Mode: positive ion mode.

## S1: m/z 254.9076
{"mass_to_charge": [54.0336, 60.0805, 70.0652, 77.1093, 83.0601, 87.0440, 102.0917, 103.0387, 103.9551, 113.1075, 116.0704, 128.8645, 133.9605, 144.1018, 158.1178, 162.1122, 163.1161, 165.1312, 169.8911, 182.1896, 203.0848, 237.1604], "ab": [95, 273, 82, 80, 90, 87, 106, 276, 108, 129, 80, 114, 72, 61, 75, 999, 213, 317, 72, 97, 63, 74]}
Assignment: Fragments with one fitting formula: 54.0336 C3H4N+.
